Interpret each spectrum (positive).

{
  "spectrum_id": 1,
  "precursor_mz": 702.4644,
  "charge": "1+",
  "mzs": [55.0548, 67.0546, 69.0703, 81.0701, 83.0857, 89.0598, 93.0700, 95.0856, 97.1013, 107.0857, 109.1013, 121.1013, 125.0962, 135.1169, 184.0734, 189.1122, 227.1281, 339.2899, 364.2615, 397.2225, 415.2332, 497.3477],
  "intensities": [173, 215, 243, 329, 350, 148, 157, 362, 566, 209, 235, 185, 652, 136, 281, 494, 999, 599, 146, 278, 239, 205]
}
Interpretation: Low-mass fragments fit 135.1169 C10H15+, 109.1013 C8H13+, 107.0857 C8H11+, 97.1013 C7H13+, 95.0856 C7H11+, 93.0700 C7H9+, 89.0598 C4H9O2+, 83.0857 C6H11+, 81.0701 C6H9+, 69.0703 C5H9+, 67.0546 C5H7+, 55.0548 C4H7+. RT 5.5 min.

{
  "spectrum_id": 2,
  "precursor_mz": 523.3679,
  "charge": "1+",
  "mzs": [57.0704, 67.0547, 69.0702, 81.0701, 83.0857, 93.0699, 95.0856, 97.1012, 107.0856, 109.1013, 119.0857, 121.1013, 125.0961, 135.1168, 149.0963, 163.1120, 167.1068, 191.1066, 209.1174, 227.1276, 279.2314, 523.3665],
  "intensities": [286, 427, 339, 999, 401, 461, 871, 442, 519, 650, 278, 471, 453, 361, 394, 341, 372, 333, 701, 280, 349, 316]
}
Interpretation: Low-mass fragments fit 163.1120 C11H15O+, 135.1168 C10H15+, 119.0857 C9H11+, 109.1013 C8H13+, 107.0856 C8H11+, 97.1012 C7H13+, 95.0856 C7H11+, 93.0699 C7H9+, 83.0857 C6H11+, 81.0701 C6H9+, 69.0702 C5H9+, 67.0547 C5H7+, 57.0704 C4H9+. RT 5.5 min.

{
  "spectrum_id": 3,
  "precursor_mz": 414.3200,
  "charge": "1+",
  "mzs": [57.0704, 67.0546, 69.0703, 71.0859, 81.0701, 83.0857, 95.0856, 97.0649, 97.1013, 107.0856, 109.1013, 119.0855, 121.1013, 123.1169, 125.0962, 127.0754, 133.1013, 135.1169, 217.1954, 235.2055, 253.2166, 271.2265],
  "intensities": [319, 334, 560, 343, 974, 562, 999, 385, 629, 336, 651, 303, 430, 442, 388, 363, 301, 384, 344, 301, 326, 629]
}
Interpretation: Best ion formula, uncertain: C23H44NO5+. RT 5.5 min.
Peaks: m/z 271.2265 C16H31O3+; m/z 253.2166 C16H29O2+; m/z 235.2055 C16H27O+; m/z 217.1954 C16H25+; m/z 135.1169 C10H15+; m/z 127.0754 C7H11O2+; m/z 123.1169 C9H15+; m/z 119.0855 C9H11+; m/z 109.1013 C8H13+; m/z 107.0856 C8H11+; m/z 97.1013 C7H13+; m/z 97.0649 C6H9O+; m/z 95.0856 C7H11+; m/z 83.0857 C6H11+; m/z 81.0701 C6H9+; m/z 71.0859 C5H11+; m/z 69.0703 C5H9+; m/z 67.0546 C5H7+; m/z 57.0704 C4H9+

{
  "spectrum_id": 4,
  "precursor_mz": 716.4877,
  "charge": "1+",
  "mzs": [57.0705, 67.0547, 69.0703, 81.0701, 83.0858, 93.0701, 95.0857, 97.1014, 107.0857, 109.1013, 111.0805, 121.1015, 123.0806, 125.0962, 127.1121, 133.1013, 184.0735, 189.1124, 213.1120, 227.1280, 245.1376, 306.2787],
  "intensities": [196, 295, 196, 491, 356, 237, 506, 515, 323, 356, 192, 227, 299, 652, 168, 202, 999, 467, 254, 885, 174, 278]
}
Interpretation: Ranked ion formulas (unconfirmed): C38H71NO9P+, score 0.43; C45H66NO6+, score 0.26. Low-mass fragments fit 127.1121 C8H15O+, 109.1013 C8H13+, 107.0857 C8H11+, 97.1014 C7H13+, 95.0857 C7H11+, 93.0701 C7H9+, 83.0858 C6H11+, 81.0701 C6H9+, 69.0703 C5H9+, 67.0547 C5H7+, 57.0705 C4H9+. RT 5.5 min.

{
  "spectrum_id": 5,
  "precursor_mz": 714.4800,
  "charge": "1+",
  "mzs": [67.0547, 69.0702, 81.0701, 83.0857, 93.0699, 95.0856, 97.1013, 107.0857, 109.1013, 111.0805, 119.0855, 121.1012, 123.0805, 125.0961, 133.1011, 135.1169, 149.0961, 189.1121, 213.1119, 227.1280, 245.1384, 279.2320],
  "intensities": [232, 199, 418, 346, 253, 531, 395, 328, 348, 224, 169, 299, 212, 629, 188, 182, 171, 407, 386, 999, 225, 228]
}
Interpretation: Best ion formula, uncertain: C38H68NO11+. RT 5.5 min.
Peaks: m/z 279.2320 C18H31O2+; m/z 245.1384 C12H21O5+; m/z 227.1280 C12H19O4+; m/z 213.1119 C11H17O4+; m/z 189.1121 C9H17O4+; m/z 135.1169 C10H15+; m/z 119.0855 C9H11+; m/z 111.0805 C7H11O+; m/z 109.1013 C8H13+; m/z 107.0857 C8H11+; m/z 97.1013 C7H13+; m/z 95.0856 C7H11+; m/z 93.0699 C7H9+; m/z 83.0857 C6H11+; m/z 81.0701 C6H9+; m/z 69.0702 C5H9+; m/z 67.0547 C5H7+

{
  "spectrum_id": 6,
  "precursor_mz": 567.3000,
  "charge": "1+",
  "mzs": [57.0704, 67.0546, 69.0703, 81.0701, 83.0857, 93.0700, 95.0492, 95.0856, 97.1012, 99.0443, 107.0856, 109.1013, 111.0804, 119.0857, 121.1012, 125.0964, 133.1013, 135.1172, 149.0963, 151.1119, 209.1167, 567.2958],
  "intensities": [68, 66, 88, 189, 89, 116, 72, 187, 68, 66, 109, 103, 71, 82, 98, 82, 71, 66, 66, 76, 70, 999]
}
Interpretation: Low-mass fragments fit 135.1172 C10H15+, 119.0857 C9H11+, 109.1013 C8H13+, 107.0856 C8H11+, 99.0443 C5H7O2+, 97.1012 C7H13+, 95.0856 C7H11+, 93.0700 C7H9+, 83.0857 C6H11+, 81.0701 C6H9+, 69.0703 C5H9+, 67.0546 C5H7+, 57.0704 C4H9+. RT 5.5 min.

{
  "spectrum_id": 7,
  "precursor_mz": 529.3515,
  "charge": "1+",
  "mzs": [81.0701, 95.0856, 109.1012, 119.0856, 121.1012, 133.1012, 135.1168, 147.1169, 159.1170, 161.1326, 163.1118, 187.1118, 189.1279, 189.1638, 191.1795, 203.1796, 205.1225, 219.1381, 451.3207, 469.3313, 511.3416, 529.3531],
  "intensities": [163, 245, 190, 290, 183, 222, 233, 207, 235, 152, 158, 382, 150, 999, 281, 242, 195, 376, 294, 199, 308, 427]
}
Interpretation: Best ion formula, uncertain: C30H50NaO6+. A better scan would help confirm this. RT 5.5 min.
Peaks: m/z 529.3531 precursor; m/z 511.3416 C30H48NaO5+ (H2O lost); m/z 219.1381 C14H19O2+; m/z 205.1225 C13H17O2+; m/z 203.1796 C15H23+; m/z 191.1795 C14H23+; m/z 189.1638 C14H21+; m/z 189.1279 C13H17O+; m/z 187.1118 C13H15O+; m/z 163.1118 C11H15O+; m/z 161.1326 C12H17+; m/z 159.1170 C12H15+; m/z 147.1169 C11H15+; m/z 135.1168 C10H15+; m/z 119.0856 C9H11+; m/z 109.1012 C8H13+; m/z 95.0856 C7H11+; m/z 81.0701 C6H9+

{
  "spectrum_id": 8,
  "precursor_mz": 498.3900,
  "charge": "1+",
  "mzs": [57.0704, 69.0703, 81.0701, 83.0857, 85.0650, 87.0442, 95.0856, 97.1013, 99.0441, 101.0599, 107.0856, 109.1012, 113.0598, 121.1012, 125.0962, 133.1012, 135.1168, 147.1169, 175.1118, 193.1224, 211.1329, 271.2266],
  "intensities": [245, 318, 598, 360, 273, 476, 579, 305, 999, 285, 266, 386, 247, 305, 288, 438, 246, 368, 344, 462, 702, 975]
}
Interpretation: Ranked ion formulas (unconfirmed): C27H52N3O5+, score 0.29. Low-mass fragments fit 147.1169 C11H15+, 135.1168 C10H15+, 109.1012 C8H13+, 107.0856 C8H11+, 101.0599 C5H9O2+, 97.1013 C7H13+, 95.0856 C7H11+, 87.0442 C4H7O2+, 85.0650 C5H9O+, 83.0857 C6H11+, 81.0701 C6H9+, 69.0703 C5H9+, 57.0704 C4H9+. RT 5.6 min.

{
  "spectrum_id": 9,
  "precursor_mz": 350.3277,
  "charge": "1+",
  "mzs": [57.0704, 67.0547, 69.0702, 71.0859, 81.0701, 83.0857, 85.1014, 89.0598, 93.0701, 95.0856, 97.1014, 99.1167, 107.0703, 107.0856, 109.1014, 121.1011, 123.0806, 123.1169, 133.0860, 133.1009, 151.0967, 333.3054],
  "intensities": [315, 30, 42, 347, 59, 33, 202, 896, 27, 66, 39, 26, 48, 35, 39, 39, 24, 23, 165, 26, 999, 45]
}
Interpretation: [M+NH4]+ of C19H40O4; a weak lead is 2-[2-(2-tridecoxyethoxy)ethoxy]ethanol, CCCCCCCCCCCCCOCCOCCOCCO or something close to it. Class: Organooxygen compounds. RT 5.6 min.
Candidates for C19H40O4 [M+NH4]+, with the chance of each: 57% 2-[2-(2-tridecoxyethoxy)ethoxy]ethanol, CCCCCCCCCCCCCOCCOCCOCCO; 7% 2-[2-[2-(11-methyldodecoxy)ethoxy]ethoxy]ethanol, CC(C)CCCCCCCCCCOCCOCCOCCO; 36% not listed
Peaks: m/z 151.0967 C6H15O4+; m/z 107.0703 C4H11O3+; m/z 95.0856 C7H11+; m/z 85.1014 C6H13+; m/z 81.0701 C6H9+; m/z 71.0859 C5H11+; m/z 69.0702 C5H9+; m/z 57.0704 C4H9+

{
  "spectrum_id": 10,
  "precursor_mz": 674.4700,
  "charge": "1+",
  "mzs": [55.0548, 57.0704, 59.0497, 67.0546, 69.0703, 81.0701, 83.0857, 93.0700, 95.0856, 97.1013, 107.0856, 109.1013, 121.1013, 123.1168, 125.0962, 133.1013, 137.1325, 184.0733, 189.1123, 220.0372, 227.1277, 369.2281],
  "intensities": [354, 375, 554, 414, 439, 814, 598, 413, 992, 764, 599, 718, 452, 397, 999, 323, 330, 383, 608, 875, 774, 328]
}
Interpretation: Low-mass fragments fit 137.1325 C10H17+, 123.1168 C9H15+, 109.1013 C8H13+, 107.0856 C8H11+, 97.1013 C7H13+, 95.0856 C7H11+, 93.0700 C7H9+, 83.0857 C6H11+, 81.0701 C6H9+, 69.0703 C5H9+, 67.0546 C5H7+, 59.0497 C3H7O+, 57.0704 C4H9+, 55.0548 C4H7+. RT 5.6 min.

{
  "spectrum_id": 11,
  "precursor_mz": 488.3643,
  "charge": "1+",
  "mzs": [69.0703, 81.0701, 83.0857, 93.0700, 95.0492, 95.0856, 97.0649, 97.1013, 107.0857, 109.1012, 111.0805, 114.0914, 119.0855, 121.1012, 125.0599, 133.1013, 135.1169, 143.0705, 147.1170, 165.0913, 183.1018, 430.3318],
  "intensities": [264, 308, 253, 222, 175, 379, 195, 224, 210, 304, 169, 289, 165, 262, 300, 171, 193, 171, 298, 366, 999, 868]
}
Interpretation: Low-mass fragments fit 147.1170 C11H15+, 143.0705 C7H11O3+, 135.1169 C10H15+, 125.0599 C7H9O2+, 119.0855 C9H11+, 111.0805 C7H11O+, 109.1012 C8H13+, 107.0857 C8H11+, 97.1013 C7H13+, 97.0649 C6H9O+, 95.0856 C7H11+, 93.0700 C7H9+, 83.0857 C6H11+, 81.0701 C6H9+, 69.0703 C5H9+. RT 5.6 min.

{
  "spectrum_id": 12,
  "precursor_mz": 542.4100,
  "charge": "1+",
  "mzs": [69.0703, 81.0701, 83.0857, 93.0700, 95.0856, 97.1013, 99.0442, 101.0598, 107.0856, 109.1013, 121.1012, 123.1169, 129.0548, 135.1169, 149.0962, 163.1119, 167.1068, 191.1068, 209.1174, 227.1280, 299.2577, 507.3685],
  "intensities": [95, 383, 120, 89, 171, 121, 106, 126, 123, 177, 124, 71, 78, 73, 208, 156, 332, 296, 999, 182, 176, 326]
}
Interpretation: Ranked ion formulas (unconfirmed): C27H62NO5P2+, score 0.43. Low-mass fragments fit 135.1169 C10H15+, 129.0548 C6H9O3+, 123.1169 C9H15+, 109.1013 C8H13+, 107.0856 C8H11+, 101.0598 C5H9O2+, 99.0442 C5H7O2+, 97.1013 C7H13+, 95.0856 C7H11+, 93.0700 C7H9+, 83.0857 C6H11+, 81.0701 C6H9+, 69.0703 C5H9+. RT 5.6 min.

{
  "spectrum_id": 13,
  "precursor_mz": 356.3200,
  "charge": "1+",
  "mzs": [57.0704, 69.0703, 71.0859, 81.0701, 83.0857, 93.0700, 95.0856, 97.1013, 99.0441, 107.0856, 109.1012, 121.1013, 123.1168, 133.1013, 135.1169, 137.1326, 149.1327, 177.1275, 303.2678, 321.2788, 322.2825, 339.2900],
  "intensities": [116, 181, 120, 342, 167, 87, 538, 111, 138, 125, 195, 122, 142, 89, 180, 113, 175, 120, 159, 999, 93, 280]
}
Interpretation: Low-mass fragments fit 149.1327 C11H17+, 137.1326 C10H17+, 135.1169 C10H15+, 123.1168 C9H15+, 109.1012 C8H13+, 107.0856 C8H11+, 97.1013 C7H13+, 95.0856 C7H11+, 93.0700 C7H9+, 83.0857 C6H11+, 81.0701 C6H9+, 71.0859 C5H11+, 69.0703 C5H9+, 57.0704 C4H9+. RT 5.6 min.

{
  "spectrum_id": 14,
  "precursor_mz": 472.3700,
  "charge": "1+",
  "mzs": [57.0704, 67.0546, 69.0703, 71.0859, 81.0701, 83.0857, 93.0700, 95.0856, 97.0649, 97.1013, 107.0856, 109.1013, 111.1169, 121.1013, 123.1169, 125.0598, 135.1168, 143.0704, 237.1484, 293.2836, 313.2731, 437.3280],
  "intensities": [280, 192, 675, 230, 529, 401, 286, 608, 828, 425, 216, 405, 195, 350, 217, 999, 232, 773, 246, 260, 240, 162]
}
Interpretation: Low-mass fragments fit 135.1168 C10H15+, 125.0598 C7H9O2+, 123.1169 C9H15+, 111.1169 C8H15+, 109.1013 C8H13+, 107.0856 C8H11+, 97.1013 C7H13+, 97.0649 C6H9O+, 95.0856 C7H11+, 93.0700 C7H9+, 83.0857 C6H11+, 81.0701 C6H9+, 71.0859 C5H11+, 69.0703 C5H9+, 67.0546 C5H7+, 57.0704 C4H9+. RT 5.6 min.

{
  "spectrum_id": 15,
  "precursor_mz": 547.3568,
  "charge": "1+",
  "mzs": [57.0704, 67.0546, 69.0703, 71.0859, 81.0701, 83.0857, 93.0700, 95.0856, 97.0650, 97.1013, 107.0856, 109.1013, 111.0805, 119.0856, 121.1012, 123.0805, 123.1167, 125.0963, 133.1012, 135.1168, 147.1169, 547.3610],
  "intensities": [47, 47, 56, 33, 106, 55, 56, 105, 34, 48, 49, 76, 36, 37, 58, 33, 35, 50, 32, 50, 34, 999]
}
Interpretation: Ranked ion formulas (unconfirmed): C39H47O2+, score 0.40; C31H51N2O4S+, score 0.32. Low-mass fragments fit 147.1169 C11H15+, 135.1168 C10H15+, 123.1167 C9H15+, 119.0856 C9H11+, 109.1013 C8H13+, 107.0856 C8H11+, 97.1013 C7H13+, 97.0650 C6H9O+, 95.0856 C7H11+, 93.0700 C7H9+, 83.0857 C6H11+, 81.0701 C6H9+, 71.0859 C5H11+, 69.0703 C5H9+, 67.0546 C5H7+, 57.0704 C4H9+. RT 5.6 min.

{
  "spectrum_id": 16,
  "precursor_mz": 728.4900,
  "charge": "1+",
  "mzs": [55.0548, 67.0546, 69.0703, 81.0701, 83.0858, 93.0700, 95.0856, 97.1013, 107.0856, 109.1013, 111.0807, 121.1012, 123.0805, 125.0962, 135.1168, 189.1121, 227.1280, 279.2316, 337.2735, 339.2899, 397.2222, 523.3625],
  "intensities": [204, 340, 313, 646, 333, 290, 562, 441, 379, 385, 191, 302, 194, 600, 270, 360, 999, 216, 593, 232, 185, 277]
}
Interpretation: Best ion formula, uncertain: C39H70NO11+. RT 5.6 min.
Peaks: m/z 523.3625 C30H51O7+; m/z 397.2222 C21H33O7+; m/z 339.2899 C21H39O3+; m/z 337.2735 C21H37O3+; m/z 279.2316 C18H31O2+; m/z 227.1280 C12H19O4+; m/z 189.1121 C9H17O4+; m/z 135.1168 C10H15+; m/z 111.0807 C7H11O+; m/z 109.1013 C8H13+; m/z 107.0856 C8H11+; m/z 97.1013 C7H13+; m/z 95.0856 C7H11+; m/z 93.0700 C7H9+; m/z 83.0858 C6H11+; m/z 81.0701 C6H9+; m/z 69.0703 C5H9+; m/z 67.0546 C5H7+; m/z 55.0548 C4H7+

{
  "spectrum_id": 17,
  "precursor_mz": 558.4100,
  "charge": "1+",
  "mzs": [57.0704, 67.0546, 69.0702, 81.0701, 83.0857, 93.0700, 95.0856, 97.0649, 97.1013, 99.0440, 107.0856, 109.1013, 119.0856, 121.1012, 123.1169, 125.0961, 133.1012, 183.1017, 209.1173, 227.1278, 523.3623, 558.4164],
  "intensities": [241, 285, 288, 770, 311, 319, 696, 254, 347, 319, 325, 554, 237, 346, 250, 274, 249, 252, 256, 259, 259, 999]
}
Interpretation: Low-mass fragments fit 123.1169 C9H15+, 119.0856 C9H11+, 109.1013 C8H13+, 107.0856 C8H11+, 97.1013 C7H13+, 97.0649 C6H9O+, 95.0856 C7H11+, 93.0700 C7H9+, 83.0857 C6H11+, 81.0701 C6H9+, 69.0702 C5H9+, 67.0546 C5H7+, 57.0704 C4H9+. RT 5.6 min.

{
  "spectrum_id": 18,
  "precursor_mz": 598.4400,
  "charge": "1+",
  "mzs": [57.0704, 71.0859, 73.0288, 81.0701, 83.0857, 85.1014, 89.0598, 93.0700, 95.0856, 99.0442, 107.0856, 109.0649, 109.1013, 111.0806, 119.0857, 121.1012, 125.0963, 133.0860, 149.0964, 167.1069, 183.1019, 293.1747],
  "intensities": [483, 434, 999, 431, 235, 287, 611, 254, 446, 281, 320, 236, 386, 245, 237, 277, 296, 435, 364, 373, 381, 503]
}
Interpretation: Low-mass fragments fit 119.0857 C9H11+, 111.0806 C7H11O+, 109.1013 C8H13+, 109.0649 C7H9O+, 107.0856 C8H11+, 99.0442 C5H7O2+, 95.0856 C7H11+, 93.0700 C7H9+, 89.0598 C4H9O2+, 85.1014 C6H13+, 83.0857 C6H11+, 81.0701 C6H9+, 73.0288 C3H5O2+, 71.0859 C5H11+, 57.0704 C4H9+. Possible markers: 89.0598 (polyethylene glycol unit). RT 5.6 min.

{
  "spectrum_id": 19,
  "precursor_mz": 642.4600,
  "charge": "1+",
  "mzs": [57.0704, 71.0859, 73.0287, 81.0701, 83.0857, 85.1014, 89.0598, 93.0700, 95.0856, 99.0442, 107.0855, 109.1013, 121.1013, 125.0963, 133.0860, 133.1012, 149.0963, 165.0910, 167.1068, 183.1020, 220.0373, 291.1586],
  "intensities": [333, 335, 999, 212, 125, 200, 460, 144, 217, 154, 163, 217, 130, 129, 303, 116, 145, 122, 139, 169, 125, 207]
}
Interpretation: Ranked ion formulas (unconfirmed): C35H64NO9+, score 0.18. Low-mass fragments fit 109.1013 C8H13+, 107.0855 C8H11+, 99.0442 C5H7O2+, 95.0856 C7H11+, 93.0700 C7H9+, 89.0598 C4H9O2+, 85.1014 C6H13+, 83.0857 C6H11+, 81.0701 C6H9+, 73.0287 C3H5O2+, 71.0859 C5H11+, 57.0704 C4H9+. Possible markers: 89.0598 (polyethylene glycol unit). RT 5.6 min.

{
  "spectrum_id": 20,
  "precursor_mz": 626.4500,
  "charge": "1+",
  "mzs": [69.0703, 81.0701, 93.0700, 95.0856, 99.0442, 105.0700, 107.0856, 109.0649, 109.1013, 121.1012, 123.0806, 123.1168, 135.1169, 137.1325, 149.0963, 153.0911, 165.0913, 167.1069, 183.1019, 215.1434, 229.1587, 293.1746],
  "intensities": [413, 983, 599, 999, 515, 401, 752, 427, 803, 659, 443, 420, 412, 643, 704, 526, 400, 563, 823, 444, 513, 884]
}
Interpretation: Ion C31H64NO11+, likely [M+NH4]+ of C31H60O11; structure open. A better scan would help confirm this. RT 5.6 min.
Peaks: m/z 293.1746 C17H25O4+; m/z 229.1587 C16H21O+; m/z 215.1434 C15H19O+; m/z 183.1019 C10H15O3+; m/z 167.1069 C10H15O2+; m/z 165.0913 C10H13O2+; m/z 153.0911 C9H13O2+; m/z 137.1325 C10H17+; m/z 135.1169 C10H15+; m/z 123.1168 C9H15+; m/z 109.1013 C8H13+; m/z 109.0649 C7H9O+; m/z 107.0856 C8H11+; m/z 105.0700 C8H9+; m/z 99.0442 C5H7O2+; m/z 95.0856 C7H11+; m/z 93.0700 C7H9+; m/z 81.0701 C6H9+; m/z 69.0703 C5H9+

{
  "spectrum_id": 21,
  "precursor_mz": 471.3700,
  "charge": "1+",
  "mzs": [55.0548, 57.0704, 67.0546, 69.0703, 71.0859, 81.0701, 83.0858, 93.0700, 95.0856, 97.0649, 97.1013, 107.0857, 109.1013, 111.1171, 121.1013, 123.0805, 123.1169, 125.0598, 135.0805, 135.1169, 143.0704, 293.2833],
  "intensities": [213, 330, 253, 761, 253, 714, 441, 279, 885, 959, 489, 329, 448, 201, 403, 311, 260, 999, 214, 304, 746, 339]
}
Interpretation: Ranked ion formulas (unconfirmed): C27H51O6+, score 0.39. Low-mass fragments fit 143.0704 C7H11O3+, 135.1169 C10H15+, 125.0598 C7H9O2+, 123.1169 C9H15+, 111.1171 C8H15+, 109.1013 C8H13+, 107.0857 C8H11+, 97.1013 C7H13+, 97.0649 C6H9O+, 95.0856 C7H11+, 93.0700 C7H9+, 83.0858 C6H11+, 81.0701 C6H9+, 71.0859 C5H11+, 69.0703 C5H9+, 67.0546 C5H7+, 57.0704 C4H9+, 55.0548 C4H7+. RT 5.6 min.

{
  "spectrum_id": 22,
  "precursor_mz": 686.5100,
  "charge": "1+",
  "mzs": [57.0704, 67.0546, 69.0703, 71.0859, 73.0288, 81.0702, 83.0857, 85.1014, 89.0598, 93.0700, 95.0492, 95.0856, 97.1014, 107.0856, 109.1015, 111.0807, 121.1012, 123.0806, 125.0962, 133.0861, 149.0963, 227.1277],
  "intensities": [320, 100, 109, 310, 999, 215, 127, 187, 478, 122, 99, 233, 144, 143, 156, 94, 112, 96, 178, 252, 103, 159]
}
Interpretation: Low-mass fragments fit 111.0807 C7H11O+, 109.1015 C8H13+, 107.0856 C8H11+, 97.1014 C7H13+, 95.0856 C7H11+, 93.0700 C7H9+, 89.0598 C4H9O2+, 85.1014 C6H13+, 83.0857 C6H11+, 81.0702 C6H9+, 73.0288 C3H5O2+, 71.0859 C5H11+, 69.0703 C5H9+, 67.0546 C5H7+, 57.0704 C4H9+. Possible markers: 89.0598 (polyethylene glycol unit). RT 5.6 min.

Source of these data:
Source: Homo sapiens
Acquired on: Q Exactive
Study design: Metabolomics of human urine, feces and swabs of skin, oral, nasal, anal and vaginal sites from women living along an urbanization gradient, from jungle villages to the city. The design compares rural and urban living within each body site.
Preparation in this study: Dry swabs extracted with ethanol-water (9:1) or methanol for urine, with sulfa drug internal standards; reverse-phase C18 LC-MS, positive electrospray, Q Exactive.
Method: C18 positive ESI, Q Exactive
Extract: ethanol-water (9:1)
Clinical group: healthy
Material: feces
Title: Amerindians UrbanizationGradient
Tags: feces, urine, skin, urban
Repository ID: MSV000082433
